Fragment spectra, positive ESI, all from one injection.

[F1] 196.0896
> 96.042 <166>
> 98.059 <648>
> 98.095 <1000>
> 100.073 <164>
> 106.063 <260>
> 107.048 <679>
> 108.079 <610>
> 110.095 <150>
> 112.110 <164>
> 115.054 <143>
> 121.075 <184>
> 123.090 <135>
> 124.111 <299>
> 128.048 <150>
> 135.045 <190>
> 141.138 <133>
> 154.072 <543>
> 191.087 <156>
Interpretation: Formula: undetermined. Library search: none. Elutes at 4.0 min.

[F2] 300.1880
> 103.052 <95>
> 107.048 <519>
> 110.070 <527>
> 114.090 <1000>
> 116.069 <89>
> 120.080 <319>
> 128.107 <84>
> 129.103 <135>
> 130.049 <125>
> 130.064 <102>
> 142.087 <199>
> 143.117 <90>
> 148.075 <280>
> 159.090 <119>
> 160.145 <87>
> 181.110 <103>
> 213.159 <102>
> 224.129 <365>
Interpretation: Fragments with one fitting formula: 116.069 C5H10NO2+. Ranked ion formulas (unconfirmed): C14H26N3O4+ (100% of fragment height). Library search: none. Elutes at 4.3 min.

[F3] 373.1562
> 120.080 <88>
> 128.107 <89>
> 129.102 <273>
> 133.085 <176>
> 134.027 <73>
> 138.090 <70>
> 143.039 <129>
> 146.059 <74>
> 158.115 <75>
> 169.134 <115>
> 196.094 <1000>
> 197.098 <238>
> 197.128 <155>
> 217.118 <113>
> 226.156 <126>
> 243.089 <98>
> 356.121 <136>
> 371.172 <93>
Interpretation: Ranked ion formulas (unconfirmed): C20H25N2O3S+ (88% of fragment height). If right, neutral C20H24N2O3S, [M+H]+. Under C20H25N2O3S+: main product ions: 243.089 C17H11N2+, 197.128 C10H17N2O2+, 196.094 C10H14NO3+, 169.134 C9H17N2O+, 158.115 C8H16NO2+, 146.059 C9H8NO+, 138.090 C8H12NO+, 134.027 C4H8NO2S+, 129.102 C6H13N2O+, 128.107 C7H14NO+, 120.080 C8H10N+. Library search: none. Elutes at 4.1 min.

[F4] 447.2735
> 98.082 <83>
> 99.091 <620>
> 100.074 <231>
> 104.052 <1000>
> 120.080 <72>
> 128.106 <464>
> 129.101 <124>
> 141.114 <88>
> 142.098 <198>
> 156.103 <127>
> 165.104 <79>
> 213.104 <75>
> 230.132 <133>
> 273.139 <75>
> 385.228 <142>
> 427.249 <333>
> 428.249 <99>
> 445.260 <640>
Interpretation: Fragments with one fitting formula: 99.091 C5H11N2+. Formula: undetermined. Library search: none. Elutes at 4.2 min.

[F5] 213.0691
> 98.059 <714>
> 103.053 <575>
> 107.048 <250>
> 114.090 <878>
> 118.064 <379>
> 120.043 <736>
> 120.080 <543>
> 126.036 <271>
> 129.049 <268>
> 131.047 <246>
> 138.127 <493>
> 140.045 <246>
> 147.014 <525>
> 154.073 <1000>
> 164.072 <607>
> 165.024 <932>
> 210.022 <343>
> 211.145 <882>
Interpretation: Formula: undetermined. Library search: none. Elutes at 4.3 min.

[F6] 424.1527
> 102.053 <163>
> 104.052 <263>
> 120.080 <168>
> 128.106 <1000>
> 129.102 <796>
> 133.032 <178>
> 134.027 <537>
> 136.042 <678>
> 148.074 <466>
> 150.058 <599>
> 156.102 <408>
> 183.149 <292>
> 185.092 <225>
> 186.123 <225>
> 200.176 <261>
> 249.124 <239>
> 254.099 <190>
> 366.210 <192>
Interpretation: Fragments with one fitting formula: 102.053 C4H8NO2+. Formula: undetermined. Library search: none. Elutes at 4.2 min.

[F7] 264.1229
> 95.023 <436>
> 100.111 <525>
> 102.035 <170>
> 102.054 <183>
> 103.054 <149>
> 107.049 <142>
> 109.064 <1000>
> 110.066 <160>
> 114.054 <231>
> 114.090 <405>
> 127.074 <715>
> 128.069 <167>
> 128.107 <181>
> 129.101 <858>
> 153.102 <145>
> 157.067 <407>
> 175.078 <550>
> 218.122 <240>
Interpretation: Fragments with one fitting formula: 102.054 C4H8NO2+, 100.111 C6H14N+. Formula: undetermined. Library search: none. Elutes at 4.1 min.

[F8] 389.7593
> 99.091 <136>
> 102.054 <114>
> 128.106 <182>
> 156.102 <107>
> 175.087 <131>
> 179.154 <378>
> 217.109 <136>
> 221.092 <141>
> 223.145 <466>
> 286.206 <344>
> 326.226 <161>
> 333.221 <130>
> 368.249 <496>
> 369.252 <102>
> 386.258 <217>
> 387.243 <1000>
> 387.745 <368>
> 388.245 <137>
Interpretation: Fragments with one fitting formula: 102.054 C4H8NO2+, 99.091 C5H11N2+. Formula: undetermined. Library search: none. Elutes at 3.8 min.

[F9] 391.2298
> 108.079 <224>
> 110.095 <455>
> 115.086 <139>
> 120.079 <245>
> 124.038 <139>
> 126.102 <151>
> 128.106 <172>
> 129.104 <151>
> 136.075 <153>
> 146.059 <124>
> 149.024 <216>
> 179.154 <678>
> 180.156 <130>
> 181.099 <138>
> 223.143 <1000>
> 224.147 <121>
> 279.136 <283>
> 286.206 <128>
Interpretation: Fragments with one fitting formula: 115.086 C5H11N2O+. Formula: undetermined. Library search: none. Elutes at 4.0 min.

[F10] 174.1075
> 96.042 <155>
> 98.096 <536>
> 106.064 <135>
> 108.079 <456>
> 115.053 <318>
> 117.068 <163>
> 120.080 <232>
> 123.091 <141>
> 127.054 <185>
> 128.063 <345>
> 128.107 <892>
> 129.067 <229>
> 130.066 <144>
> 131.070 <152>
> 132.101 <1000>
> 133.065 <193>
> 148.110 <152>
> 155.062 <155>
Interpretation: Formula: undetermined. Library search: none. Elutes at 4.0 min.

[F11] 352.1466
> 98.059 <201> <C5H8NO+>
> 107.048 <205> <C7H7O+>
> 120.081 <301> <C8H10N+>
> 128.106 <428> <C7H14NO+>
> 129.104 <349>
> 132.103 <515> <C6H14NO2+>
> 133.106 <268>
> 134.027 <441>
> 147.091 <1000> <C9H11N2+>
> 148.075 <247> <C9H10NO+>
> 159.091 <665> <C10H11N2+>
> 173.071 <547> <C10H9N2O+>
> 173.107 <455> <C11H13N2+>
> 174.112 <416> <C8H16NO3+>
> 175.116 <305>
> 201.066 <219> <C11H9N2O2+>
> 259.143 <181> <C15H19N2O2+>
> 352.151 <431> <precursor>
Interpretation: [M+H]+ of C16H21N3O6; best candidate, uncertain: Cc1cc2nc(C(N)=O)c(=O)n(CC(O)C(O)C(O)CO)c2cc1C. Elutes at 4.2 min.
Candidates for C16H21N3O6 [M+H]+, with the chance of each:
  Cc1cc2nc(C(N)=O)c(=O)n(CC(O)C(O)C(O)CO)c2cc1C: 56%
  Cc1ccc2nc(C(N)=O)c(=O)n(CC(O)C(O)C(O)CO)c2c1C: 8%
  other: 36%

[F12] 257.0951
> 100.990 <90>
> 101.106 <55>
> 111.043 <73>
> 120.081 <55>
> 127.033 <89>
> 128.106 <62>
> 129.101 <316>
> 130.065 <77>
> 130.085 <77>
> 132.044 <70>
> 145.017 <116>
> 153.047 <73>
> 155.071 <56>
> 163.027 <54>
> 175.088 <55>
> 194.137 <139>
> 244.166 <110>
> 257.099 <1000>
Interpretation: Fragments with one fitting formula: 101.106 C5H13N2+. Formula: undetermined. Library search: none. Elutes at 3.7 min.

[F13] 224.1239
> 105.068 <27>
> 106.064 <96> <C7H8N+>
> 107.048 <1000> <C7H7O+>
> 108.052 <90>
> 109.063 <22>
> 118.063 <19>
> 119.072 <90>
> 120.080 <427> <C8H10N+>
> 121.064 <73> <C8H9O+>
> 121.083 <68>
> 134.060 <58> <C8H8NO+>
> 134.095 <22>
> 147.080 <34>
> 148.076 <138> <C9H10NO+>
> 149.081 <30>
> 162.092 <65> <C10H12NO+>
> 178.123 <37>
> 206.118 <32>
Interpretation: Best ion formula, uncertain: C12H18NO3+. A better scan would help confirm this. Elutes at 4.3 min.

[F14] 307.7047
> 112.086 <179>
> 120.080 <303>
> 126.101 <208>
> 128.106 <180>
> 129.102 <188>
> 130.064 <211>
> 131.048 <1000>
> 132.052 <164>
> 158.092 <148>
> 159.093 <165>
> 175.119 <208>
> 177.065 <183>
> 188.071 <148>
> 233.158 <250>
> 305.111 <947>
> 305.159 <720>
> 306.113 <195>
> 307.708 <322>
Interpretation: Formula: undetermined. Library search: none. Elutes at 4.5 min.

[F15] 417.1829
> 128.106 <255> <C7H14NO+>
> 136.111 <221> <C9H14N+>
> 140.106 <234> <C8H14NO+>
> 151.038 <236> <C8H7O3+>
> 156.101 <197> <C8H14NO2+>
> 165.091 <286> <C10H13O2+>
> 182.117 <352> <C10H16NO2+>
> 206.118 <1000> <C12H16NO2+>
> 207.102 <751> <C12H15O3+>
> 224.128 <831> <C12H18NO3+>
> 242.139 <506> <C12H20NO4+>
> 282.133 <231> <C14H20NO5+>
> 364.138 <201> <C18H22NO7+>
> 381.165 <186> <C18H25N2O7+>
> 385.256 <271>
> 399.176 <260> <C18H27N2O8+>
> 399.271 <276>
> 417.187 <791> <precursor>
Interpretation: Best ion formula, uncertain: C18H29N2O9+. Elutes at 3.6 min.

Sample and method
Species: Photorhabdus or Xenorhabdus
Instrument: impact
Preparation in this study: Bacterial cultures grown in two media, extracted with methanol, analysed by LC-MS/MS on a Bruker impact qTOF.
Method: Bruker impact qTOF LC-MS/MS
Material: bacterial culture extract
Extract: methanol
Title: PhotoXeno Thai screen
Keywords: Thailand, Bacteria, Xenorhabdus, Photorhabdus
